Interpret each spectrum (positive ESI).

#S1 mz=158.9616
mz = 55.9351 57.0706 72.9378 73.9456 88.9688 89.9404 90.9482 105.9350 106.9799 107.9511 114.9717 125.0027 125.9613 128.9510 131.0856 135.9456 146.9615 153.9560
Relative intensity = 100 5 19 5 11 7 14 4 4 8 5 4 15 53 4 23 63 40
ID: Reads as inorganic or metal-containing ion. Confidence 0.80. Observed at 2.2 min.

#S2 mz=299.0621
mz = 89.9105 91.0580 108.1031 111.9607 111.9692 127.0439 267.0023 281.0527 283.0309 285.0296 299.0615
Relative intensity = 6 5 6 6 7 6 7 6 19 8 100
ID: Reads as metal adduct ion. Confidence 0.52. Observed at 2.3 min.

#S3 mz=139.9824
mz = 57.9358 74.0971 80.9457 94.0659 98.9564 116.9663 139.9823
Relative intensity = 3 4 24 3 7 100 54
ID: Reads as inorganic or metal-containing ion. Confidence 0.80. Observed at 2.3 min.

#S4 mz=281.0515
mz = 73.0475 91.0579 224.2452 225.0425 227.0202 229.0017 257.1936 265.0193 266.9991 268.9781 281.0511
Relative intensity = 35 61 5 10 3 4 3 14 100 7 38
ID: Reads as siloxane background ion. Confidence 0.95. Observed at 2.3 min.

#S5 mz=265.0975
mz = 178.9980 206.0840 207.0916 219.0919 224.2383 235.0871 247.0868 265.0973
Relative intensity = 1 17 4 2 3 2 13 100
assignment = - [C14H10N2+•] [C14H11N2+] [C15H11N2+] - [C15H11N2O+] [C16H11N2O+] [C16H13N2O2+ (precursor)]
ID: [M+H]+ of C16H12N2O2, probably Perlolyrine, OCc1ccc(-c2nccc3c2[nH]c2ccccc23)o1. Confidence 0.72. Observed at 2.3 min.
Structure candidates for C16H12N2O2 [M+H]+, most likely first: Perlolyrine, OCc1ccc(-c2nccc3c2[nH]c2ccccc23)o1, p=72%; not listed, p=28%

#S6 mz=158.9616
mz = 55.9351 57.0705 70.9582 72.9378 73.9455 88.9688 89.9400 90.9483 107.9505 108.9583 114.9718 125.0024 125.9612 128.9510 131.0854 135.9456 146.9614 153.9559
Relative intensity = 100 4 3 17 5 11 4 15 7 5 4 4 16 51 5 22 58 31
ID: Reads as inorganic or metal-containing ion. Confidence 0.80. Observed at 2.3 min.

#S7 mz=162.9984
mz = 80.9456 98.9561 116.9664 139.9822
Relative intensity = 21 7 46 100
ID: Reads as inorganic or metal-containing ion. Confidence 0.80. Observed at 2.4 min.

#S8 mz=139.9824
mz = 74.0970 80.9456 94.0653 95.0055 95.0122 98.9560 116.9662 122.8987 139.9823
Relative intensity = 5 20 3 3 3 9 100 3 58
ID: Reads as inorganic or metal-containing ion. Confidence 0.80. Observed at 2.4 min.

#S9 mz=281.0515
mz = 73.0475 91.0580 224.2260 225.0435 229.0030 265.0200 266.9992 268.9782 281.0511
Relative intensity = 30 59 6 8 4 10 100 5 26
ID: Reads as siloxane background ion. Confidence 0.95. Observed at 2.4 min.

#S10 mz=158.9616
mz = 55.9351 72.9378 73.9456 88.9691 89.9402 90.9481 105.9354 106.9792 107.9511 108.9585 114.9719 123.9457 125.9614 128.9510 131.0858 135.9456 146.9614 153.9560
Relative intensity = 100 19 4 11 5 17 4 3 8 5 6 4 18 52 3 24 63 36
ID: Reads as inorganic or metal-containing ion. Confidence 0.80. Observed at 2.4 min.

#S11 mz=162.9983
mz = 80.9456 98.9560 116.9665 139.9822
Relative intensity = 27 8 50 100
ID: Reads as inorganic or metal-containing ion. Confidence 0.80. Observed at 2.5 min.

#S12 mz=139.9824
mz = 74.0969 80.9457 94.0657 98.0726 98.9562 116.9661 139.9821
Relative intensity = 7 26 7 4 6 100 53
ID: Reads as inorganic or metal-containing ion. Confidence 0.80. Observed at 2.5 min.

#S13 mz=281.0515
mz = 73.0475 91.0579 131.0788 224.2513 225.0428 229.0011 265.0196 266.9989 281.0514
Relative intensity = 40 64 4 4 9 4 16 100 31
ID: Reads as siloxane background ion. Confidence 0.95. Observed at 2.5 min.

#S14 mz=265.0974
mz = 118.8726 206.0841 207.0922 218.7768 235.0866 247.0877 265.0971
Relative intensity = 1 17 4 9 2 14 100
assignment = - [C14H10N2+•] [C14H11N2+] - [C15H11N2O+] [C16H11N2O+] [C16H13N2O2+ (precursor)]
ID: Ion formula probably C16H13N2O2+. Confidence 0.68. Observed at 2.5 min.
Structure candidates for C16H12N2O2 [M+H]+, most likely first: [2-(9H-pyrido[3,4-b]indol-1-yl)furan-3-yl]methanol, OCc1ccoc1-c1nccc2c1[nH]c1ccccc12, p=12%; Perlolyrine, OCc1ccc(-c2nccc3c2[nH]c2ccccc23)o1, p=11%; OCc1ccc(-c2nccc3[nH]c4ccccc4c23)o1, p=6%; not listed, p=71%

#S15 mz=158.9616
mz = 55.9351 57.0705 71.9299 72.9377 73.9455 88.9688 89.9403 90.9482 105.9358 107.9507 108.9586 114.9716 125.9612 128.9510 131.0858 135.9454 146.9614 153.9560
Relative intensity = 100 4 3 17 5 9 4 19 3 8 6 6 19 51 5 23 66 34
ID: Reads as inorganic or metal-containing ion. Confidence 0.80. Observed at 2.5 min.

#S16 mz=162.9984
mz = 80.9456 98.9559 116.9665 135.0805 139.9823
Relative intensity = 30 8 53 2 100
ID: Reads as inorganic or metal-containing ion. Confidence 0.80. Observed at 2.5 min.

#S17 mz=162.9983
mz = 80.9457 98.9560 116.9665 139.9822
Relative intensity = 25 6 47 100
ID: Reads as inorganic or metal-containing ion. Confidence 0.80. Observed at 2.6 min.

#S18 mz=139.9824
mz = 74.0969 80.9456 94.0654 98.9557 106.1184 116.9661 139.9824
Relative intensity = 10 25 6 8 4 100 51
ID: Reads as inorganic or metal-containing ion. Confidence 0.80. Observed at 2.6 min.

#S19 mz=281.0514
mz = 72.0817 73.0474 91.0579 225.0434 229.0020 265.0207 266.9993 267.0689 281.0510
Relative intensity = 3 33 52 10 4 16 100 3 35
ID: Reads as siloxane background ion. Confidence 0.95. Observed at 2.7 min.

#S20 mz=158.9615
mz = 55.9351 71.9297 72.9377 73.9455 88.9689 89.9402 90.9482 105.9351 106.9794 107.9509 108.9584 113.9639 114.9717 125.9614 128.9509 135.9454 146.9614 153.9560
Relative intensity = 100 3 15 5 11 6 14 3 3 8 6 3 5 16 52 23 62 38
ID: Reads as inorganic or metal-containing ion. Confidence 0.80. Observed at 2.7 min.

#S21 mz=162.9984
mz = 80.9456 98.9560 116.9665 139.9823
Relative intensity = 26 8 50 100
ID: Reads as inorganic or metal-containing ion. Confidence 0.80. Observed at 2.7 min.

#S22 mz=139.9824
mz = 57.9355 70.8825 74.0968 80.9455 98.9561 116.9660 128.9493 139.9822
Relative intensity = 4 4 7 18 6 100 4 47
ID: Reads as inorganic or metal-containing ion. Confidence 0.80. Observed at 2.7 min.

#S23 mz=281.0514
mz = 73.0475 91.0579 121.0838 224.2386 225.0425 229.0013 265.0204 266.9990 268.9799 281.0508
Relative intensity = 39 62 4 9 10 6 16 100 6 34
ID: Reads as siloxane background ion. Confidence 0.95. Observed at 2.8 min.

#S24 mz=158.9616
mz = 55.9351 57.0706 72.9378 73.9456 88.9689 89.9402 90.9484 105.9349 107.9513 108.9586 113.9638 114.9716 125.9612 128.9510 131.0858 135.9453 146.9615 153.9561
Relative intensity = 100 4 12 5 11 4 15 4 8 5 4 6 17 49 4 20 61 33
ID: Reads as inorganic or metal-containing ion. Confidence 0.80. Observed at 2.8 min.

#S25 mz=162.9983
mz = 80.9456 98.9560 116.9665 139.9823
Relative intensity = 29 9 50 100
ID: Reads as inorganic or metal-containing ion. Confidence 0.80. Observed at 2.8 min.

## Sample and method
Listed for the study as a whole: Botrytis cinerea, Bacillus subtilis
MS platform: Q Exactive HF
Method: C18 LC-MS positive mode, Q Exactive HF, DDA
Data set: Botrytis-Bacillus - Interaction
Tags: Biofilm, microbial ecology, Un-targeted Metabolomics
